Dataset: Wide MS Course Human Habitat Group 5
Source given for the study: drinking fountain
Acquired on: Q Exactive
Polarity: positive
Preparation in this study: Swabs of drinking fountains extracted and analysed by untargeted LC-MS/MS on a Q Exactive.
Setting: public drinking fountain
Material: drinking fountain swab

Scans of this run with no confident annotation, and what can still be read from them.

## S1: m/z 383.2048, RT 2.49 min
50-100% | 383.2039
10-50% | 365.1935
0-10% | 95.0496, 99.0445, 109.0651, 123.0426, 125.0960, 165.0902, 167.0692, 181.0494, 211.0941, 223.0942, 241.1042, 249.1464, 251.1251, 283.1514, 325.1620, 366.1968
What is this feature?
Ion C18H32NaO7+, likely [M+Na]+ of C18H32O7; structure open.
Peak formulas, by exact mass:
383.2039 C18H32NaO7+ (precursor)
365.1935 C18H30NaO6+ (loss of H2O)
325.1620 C15H26NaO6+ (loss of C3H6O)
283.1514 C13H24NaO5+
251.1251 C12H20NaO4+
249.1464 C13H22NaO3+
241.1042 C10H18NaO5+
223.0942 C10H16NaO4+
211.0941 C9H16NaO4+
181.0494 C9H9O4+
165.0902 C10H13O2+
123.0426 C5H8NaO2+
109.0651 C7H9O+
99.0445 C5H7O2+
95.0496 C6H7O+

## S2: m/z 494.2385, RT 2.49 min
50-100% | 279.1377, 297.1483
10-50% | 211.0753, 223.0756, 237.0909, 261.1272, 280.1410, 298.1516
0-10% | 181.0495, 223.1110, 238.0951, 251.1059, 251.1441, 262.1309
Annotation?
Ion C25H36NO9+, likely [M+NH4]+ of C25H32O9; structure open.
Peak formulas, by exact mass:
297.1483 C19H21O3+
261.1272 C19H17O+
251.1441 C18H19O+
251.1059 C17H15O2+
237.0909 C16H13O2+
223.1110 C16H15O+
223.0756 C15H11O2+
211.0753 C14H11O2+
181.0495 C9H9O4+

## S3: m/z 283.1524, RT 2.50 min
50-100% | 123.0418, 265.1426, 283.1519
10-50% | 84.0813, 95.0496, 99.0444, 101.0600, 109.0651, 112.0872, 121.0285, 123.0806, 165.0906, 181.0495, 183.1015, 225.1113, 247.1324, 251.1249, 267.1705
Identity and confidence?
Losses from the precursor: H2O to 265.1426, 2 H2O to 247.1324. Low-mass fragments fit 109.0651 C7H9O+, 101.0600 C5H9O2+, 99.0444 C5H7O2+, 84.0813 C5H10N+.

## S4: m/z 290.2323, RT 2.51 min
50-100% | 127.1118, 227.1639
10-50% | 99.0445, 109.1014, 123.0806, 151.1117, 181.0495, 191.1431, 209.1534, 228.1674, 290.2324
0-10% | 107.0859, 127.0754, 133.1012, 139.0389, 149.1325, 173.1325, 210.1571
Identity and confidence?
Ion C15H32NO4+, likely [M+NH4]+ of C15H28O4; structure open.
Peak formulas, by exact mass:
290.2324 C15H32NO4+ (precursor)
227.1639 C13H23O3+ (loss of C2H9NO)
209.1534 C13H21O2+ (loss of C2H11NO2)
191.1431 C13H19O+ (loss of C2H13NO3)
173.1325 C13H17+
151.1117 C10H15O+
149.1325 C11H17+
127.1118 C8H15O+
127.0754 C7H11O2+
109.1014 C8H13+
107.0859 C8H11+
99.0445 C5H7O2+

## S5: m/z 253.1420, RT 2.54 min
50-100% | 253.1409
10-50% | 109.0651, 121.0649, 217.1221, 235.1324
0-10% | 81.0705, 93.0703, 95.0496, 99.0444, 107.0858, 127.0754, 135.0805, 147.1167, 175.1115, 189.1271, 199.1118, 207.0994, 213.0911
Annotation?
Losses from the precursor: H2O to 235.1324, 2 H2O to 217.1221, C2H6O to 207.0994, 3 H2O to 199.1118. Candidate ion formulas, none certain: C14H21O4+ (score 0.85, explains 86%). If right, neutral C14H20O4, [M+H]+. If C14H21O4+: assigned ions: 235.1324 C14H19O3+, 217.1221 C14H17O2+, 199.1118 C14H15O+, 189.1271 C13H17O+, 175.1115 C12H15O+, 147.1167 C11H15+, 127.0754 C7H11O2+, 121.0649 C8H9O+, 109.0651 C7H9O+, 107.0858 C8H11+, 99.0444 C5H7O2+, 95.0496 C6H7O+, 93.0703 C7H9+, 81.0705 C6H9+. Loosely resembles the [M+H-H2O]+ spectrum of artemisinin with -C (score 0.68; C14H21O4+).

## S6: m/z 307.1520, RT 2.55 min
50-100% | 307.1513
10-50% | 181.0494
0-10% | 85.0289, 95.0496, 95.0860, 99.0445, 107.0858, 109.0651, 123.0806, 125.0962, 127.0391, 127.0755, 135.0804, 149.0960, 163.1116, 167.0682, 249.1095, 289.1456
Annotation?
Ion C15H24NaO5+, likely [M+Na]+ of C15H24O5; structure open.
Peak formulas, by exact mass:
307.1513 C15H24NaO5+ (precursor)
249.1095 C12H18NaO4+ (loss of C3H6O)
181.0494 C9H9O4+
167.0682 C7H12NaO3+
163.1116 C11H15O+
127.0755 C7H11O2+
127.0391 C6H7O3+
109.0651 C7H9O+
107.0858 C8H11+
99.0445 C5H7O2+
95.0860 C7H11+
95.0496 C6H7O+
85.0289 C4H5O2+

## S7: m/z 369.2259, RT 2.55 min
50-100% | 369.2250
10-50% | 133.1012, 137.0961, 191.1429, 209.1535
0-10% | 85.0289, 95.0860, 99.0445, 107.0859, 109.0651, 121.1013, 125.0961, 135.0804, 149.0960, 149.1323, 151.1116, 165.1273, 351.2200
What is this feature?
Candidate ion formulas, none certain: C20H33O6+ (score 0.50, explains 91%). If C20H33O6+: peaks explained: 209.1535 C13H21O2+, 191.1429 C13H19O+, 165.1273 C11H17O+, 151.1116 C10H15O+, 149.1323 C11H17+, 137.0961 C9H13O+, 109.0651 C7H9O+, 107.0859 C8H11+, 99.0445 C5H7O2+, 95.0860 C7H11+, 85.0289 C4H5O2+.

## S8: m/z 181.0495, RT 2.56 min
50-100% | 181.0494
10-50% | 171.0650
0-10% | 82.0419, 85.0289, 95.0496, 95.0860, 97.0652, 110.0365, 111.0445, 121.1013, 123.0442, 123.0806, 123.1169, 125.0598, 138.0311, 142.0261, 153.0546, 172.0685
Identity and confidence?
Ion formula C9H9O4+; adduct and structure open. May be an in-source fragment.
Peak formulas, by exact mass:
181.0494 C9H9O4+ (precursor)
153.0546 C8H9O3+ (loss of CO)
142.0261 C6H6O4+•
138.0311 C7H6O3+•
125.0598 C7H9O2+ (loss of C2O2)
123.0442 C7H7O2+ (loss of C2H2O2)
111.0445 C6H7O2+ (loss of C3H2O2)
110.0365 C6H6O2+•
97.0652 C6H9O+ (loss of C3O3)
95.0496 C6H7O+ (loss of C3H2O3)
85.0289 C4H5O2+ (loss of C5H4O2)

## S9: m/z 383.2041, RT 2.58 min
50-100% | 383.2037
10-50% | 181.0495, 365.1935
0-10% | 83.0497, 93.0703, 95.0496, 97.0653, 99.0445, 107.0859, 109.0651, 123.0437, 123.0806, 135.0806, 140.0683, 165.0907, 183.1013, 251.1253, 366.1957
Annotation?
Best ion formula, uncertain: C18H32NaO7+.
Peak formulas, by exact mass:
383.2037 C18H32NaO7+ (precursor)
365.1935 C18H30NaO6+ (loss of H2O)
251.1253 C12H20NaO4+
183.1013 C10H15O3+
181.0495 C9H9O4+
165.0907 C10H13O2+
123.0437 C7H7O2+
109.0651 C7H9O+
107.0859 C8H11+
99.0445 C5H7O2+
97.0653 C6H9O+
95.0496 C6H7O+
93.0703 C7H9+
83.0497 C5H7O+

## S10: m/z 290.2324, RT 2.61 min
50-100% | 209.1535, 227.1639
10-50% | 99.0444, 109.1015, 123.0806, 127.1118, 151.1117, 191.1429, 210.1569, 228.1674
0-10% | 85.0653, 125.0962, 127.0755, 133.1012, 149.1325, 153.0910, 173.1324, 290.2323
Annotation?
Ion C15H32NO4+, likely [M+NH4]+ of C15H28O4; structure open.
Peak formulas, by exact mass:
290.2323 C15H32NO4+ (precursor)
227.1639 C13H23O3+ (loss of C2H9NO)
209.1535 C13H21O2+ (loss of C2H11NO2)
191.1429 C13H19O+ (loss of C2H13NO3)
173.1324 C13H17+
151.1117 C10H15O+
149.1325 C11H17+
127.1118 C8H15O+
127.0755 C7H11O2+
109.1015 C8H13+
99.0444 C5H7O2+
85.0653 C5H9O+

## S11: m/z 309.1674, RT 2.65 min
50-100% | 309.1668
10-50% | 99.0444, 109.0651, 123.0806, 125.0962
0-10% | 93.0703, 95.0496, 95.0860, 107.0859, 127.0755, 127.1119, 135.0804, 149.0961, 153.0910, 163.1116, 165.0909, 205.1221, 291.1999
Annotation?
Best ion formula, uncertain: C15H26NaO5+.
Peak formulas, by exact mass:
309.1668 C15H26NaO5+ (precursor)
205.1221 C13H17O2+
165.0909 C10H13O2+
163.1116 C11H15O+
127.1119 C8H15O+
127.0755 C7H11O2+
109.0651 C7H9O+
107.0859 C8H11+
99.0444 C5H7O2+
95.0860 C7H11+
95.0496 C6H7O+
93.0703 C7H9+

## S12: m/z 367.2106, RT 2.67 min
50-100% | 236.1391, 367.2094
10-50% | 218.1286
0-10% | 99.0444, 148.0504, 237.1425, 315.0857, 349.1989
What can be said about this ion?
Tentatively delta14-9-PhytoF, CCC(O)C=CC(O)C1CC(O)C(CCCCCCCC(=O)O)O1 or a related isomer (C18H32O6, [M+Na]+). A better scan would help confirm this.
Peak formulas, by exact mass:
367.2094 C18H32NaO6+ (precursor)
349.1989 C18H30NaO5+ (loss of H2O)
99.0444 C5H7O2+
Ranked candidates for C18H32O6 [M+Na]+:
delta14-9-PhytoF, CCC(O)C=CC(O)C1CC(O)C(CCCCCCCC(=O)O)O1: 0.12
delta10-13-PhytoF, CCC1OC(C(O)C=CC(O)CCCCCCCC(=O)O)CC1O: 0.05
delta14-10-PhytoF, CCC(O)C=CC1OC(C(O)CCCCCCCC(=O)O)CC1O: 0.05
FA 18:2+4O, CCC(O)C1CC(O)C(C=CC(O)CCCCCCCC(=O)O)O1: 0.05
CCC(O)C1CC(O)C(CC=CCC(O)CCCCCC(=O)O)O1: 0.04
none of these: 0.69

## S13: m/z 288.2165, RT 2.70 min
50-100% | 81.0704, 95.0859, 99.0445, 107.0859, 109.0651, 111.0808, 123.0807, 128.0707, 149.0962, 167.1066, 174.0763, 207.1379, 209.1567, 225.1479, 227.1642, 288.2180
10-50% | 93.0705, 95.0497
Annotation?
Best ion formula, uncertain: C15H30NO4+.
Peak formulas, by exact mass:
288.2180 C15H30NO4+ (precursor)
227.1642 C13H23O3+ (loss of C2H7NO)
225.1479 C13H21O3+ (loss of C2H9NO)
207.1379 C13H19O2+ (loss of C2H11NO2)
174.0763 C7H12NO4+
111.0808 C7H11O+
109.0651 C7H9O+
107.0859 C8H11+
99.0445 C5H7O2+
95.0859 C7H11+
95.0497 C6H7O+
93.0705 C7H9+
81.0704 C6H9+

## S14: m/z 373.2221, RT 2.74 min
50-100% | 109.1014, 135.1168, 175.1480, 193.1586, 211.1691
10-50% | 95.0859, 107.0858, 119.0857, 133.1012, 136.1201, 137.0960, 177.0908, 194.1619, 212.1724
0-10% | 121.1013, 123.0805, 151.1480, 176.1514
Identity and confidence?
Ion C19H33O7+, likely [M+H]+ of C19H32O7; structure open. Class: Fatty Acyls.
Peak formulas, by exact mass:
211.1691 C13H23O2+
193.1586 C13H21O+
177.0908 C11H13O2+
175.1480 C13H19+
151.1480 C11H19+
137.0960 C9H13O+
135.1168 C10H15+
119.0857 C9H11+
109.1014 C8H13+
107.0858 C8H11+
95.0859 C7H11+
Ranked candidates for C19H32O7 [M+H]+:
CC1=CC(=O)CC(C)(C)C1CCC(C)OC1OC(CO)C(O)C(O)C1O: 0.12
none of these: 0.88

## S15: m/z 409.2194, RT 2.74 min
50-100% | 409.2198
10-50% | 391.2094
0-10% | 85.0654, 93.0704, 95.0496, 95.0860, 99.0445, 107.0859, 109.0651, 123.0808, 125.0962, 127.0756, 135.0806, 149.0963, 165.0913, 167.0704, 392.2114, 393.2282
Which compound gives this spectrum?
Ion C20H34NaO7+, likely [M+Na]+ of C20H34O7; structure open.
Peak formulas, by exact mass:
409.2198 C20H34NaO7+ (precursor)
391.2094 C20H32NaO6+ (loss of H2O)
167.0704 C9H11O3+
165.0913 C10H13O2+
127.0756 C7H11O2+
109.0651 C7H9O+
107.0859 C8H11+
99.0445 C5H7O2+
95.0860 C7H11+
95.0496 C6H7O+
93.0704 C7H9+
85.0654 C5H9O+
